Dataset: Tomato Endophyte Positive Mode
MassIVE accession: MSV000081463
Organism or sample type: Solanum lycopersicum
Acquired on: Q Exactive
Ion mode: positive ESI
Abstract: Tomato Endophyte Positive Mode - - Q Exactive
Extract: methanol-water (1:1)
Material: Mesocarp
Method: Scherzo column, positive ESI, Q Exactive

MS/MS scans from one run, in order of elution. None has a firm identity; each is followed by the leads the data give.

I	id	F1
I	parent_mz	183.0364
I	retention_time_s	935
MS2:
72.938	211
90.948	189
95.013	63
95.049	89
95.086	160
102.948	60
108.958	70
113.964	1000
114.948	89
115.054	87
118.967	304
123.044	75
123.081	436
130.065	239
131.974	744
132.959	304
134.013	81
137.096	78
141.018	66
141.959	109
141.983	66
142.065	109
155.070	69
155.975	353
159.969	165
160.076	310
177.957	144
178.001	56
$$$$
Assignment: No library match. No formula scored well.

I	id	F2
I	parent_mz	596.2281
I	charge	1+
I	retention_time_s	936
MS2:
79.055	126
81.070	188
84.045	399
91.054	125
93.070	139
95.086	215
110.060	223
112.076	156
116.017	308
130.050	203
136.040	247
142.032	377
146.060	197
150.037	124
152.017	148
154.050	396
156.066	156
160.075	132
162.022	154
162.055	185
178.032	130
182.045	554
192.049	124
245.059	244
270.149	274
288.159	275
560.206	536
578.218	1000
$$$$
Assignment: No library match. Candidate ion formulas, none certain: C27H38N3O10S+, score 0.26. Mass differences fit H2O to 578.218, 2 H2O to 560.206. By mass alone: 156.066 C7H10NO3+, 130.050 C5H8NO3+, 112.076 C6H10NO+, 110.060 C6H8NO+, 95.086 C7H11+, 93.070 C7H9+, 91.054 C7H7+, 84.045 C4H6NO+, 81.070 C6H9+, 79.055 C6H7+.

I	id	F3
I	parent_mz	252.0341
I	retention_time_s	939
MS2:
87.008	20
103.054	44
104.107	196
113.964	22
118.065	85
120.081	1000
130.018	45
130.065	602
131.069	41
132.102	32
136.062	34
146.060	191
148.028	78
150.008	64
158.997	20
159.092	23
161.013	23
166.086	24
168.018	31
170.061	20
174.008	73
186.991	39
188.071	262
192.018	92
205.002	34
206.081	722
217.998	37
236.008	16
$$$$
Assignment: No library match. No formula scored well. By mass alone: 130.065 C9H8N+, 118.065 C8H8N+.
